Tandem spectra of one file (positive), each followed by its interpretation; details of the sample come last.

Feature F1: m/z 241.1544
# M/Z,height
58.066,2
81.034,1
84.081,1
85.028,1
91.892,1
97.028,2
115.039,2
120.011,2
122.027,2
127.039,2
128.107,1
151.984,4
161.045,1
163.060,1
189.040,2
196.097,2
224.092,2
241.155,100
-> Tentative composition C12H21N2O3+. A better scan would help confirm this. RT 23 s.

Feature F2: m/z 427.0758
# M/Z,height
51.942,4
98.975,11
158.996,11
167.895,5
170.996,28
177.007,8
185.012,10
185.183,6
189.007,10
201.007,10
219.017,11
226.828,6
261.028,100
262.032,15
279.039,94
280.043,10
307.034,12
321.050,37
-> Formula candidates: C19H20N2NaO4S2+ (88% of fragment height). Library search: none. RT 38 s.

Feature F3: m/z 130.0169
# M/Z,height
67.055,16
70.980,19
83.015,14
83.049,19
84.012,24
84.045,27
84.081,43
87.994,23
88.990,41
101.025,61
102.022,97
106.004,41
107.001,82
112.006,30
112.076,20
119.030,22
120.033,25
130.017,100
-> Precursor loses H2O to 112.006, CO to 102.022, CH2O2 to 84.012. Small ions: 83.049 C5H7O+, 67.055 C5H7+. No confident formula. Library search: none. RT 12 s.

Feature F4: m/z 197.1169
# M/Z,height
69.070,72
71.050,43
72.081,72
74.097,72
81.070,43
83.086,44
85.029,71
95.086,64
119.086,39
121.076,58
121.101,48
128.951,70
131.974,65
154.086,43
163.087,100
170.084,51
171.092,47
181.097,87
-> Tentative composition C11H17O3+. A better scan would help confirm this. Much of the strong signal is not assigned to this ion. RT 168 s.

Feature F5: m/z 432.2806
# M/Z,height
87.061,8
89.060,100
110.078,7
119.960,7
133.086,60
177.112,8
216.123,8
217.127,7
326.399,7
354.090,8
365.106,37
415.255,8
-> Likely Nonaethylene glycol, OCCOCCOCCOCCOCCOCCOCCOCCOCCO (C18H38O10, [M+NH4]+). Class: Organooxygen compounds. Confidence 0.76. RT 80 s.
Peak assignments: 415.255 C18H39O10+ (NH3 lost); 216.123 C10H18NO4+; 177.112 C8H17O4+; 133.086 C6H13O3+; 89.060 C4H9O2+
Possible structures for C18H38O10 [M+NH4]+ (probability): 0.76 Nonaethylene glycol, OCCOCCOCCOCCOCCOCCOCCOCCOCCO; 0.24 other

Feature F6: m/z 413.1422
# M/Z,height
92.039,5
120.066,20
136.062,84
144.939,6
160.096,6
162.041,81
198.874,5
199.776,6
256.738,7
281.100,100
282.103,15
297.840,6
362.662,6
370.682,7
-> Likely N6-Threonylcarbamoyladenosine, CC(O)C(NC(=O)Nc1ncnc2c1ncn2C1OC(CO)C(O)C1O)C(=O)O (C15H20N6O8, [M+H]+). Class: Purine nucleosides. Confidence 0.74. RT 79 s.
Peak assignments: 281.100 C10H13N6O4+ (C5H8O4 lost); 162.041 C6H4N5O+; 136.062 C5H6N5+ protonated adenine; 120.066 C4H10NO3+
Possible structures for C15H20N6O8 [M+H]+ (probability): 0.74 N6-Threonylcarbamoyladenosine, CC(O)C(NC(=O)Nc1ncnc2c1ncn2C1OC(CO)C(O)C1O)C(=O)O; 0.26 other

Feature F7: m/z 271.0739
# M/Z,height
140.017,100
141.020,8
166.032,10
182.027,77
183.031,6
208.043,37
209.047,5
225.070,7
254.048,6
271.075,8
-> Likely 3-(Cystein-S-yl)paracetamol, CC(=O)Nc1ccc(O)c(SCC(N)C(=O)O)c1 (C11H14N2O4S, [M+H]+). Class: Carboxylic acids and derivatives. Confidence 0.76. RT 27 s.
Peak assignments: 271.075 precursor; 254.048 C11H12NO4S+ (NH3 lost); 225.070 C10H13N2O2S+ (CH2O2 lost); 208.043 C10H10NO2S+ (CH5NO2 lost); 182.027 C8H8NO2S+ (C3H7NO2 lost); 166.032 C8H8NOS+ (C3H7NO3 lost); 140.017 C6H6NOS+ (C5H9NO3 lost)
Possible structures for C11H14N2O4S [M+H]+ (probability): 0.76 3-(Cystein-S-yl)paracetamol, CC(=O)Nc1ccc(O)c(SCC(N)C(=O)O)c1; 0.24 other

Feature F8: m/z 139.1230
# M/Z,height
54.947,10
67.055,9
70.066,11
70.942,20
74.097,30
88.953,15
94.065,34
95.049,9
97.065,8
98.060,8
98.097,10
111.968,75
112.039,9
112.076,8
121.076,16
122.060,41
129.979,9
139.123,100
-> Tentative composition C8H15N2+. A better scan would help confirm this. RT 4 s.

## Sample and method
Organism: Homo sapiens
Instrument: Q Exactive
Material: human milk
Repository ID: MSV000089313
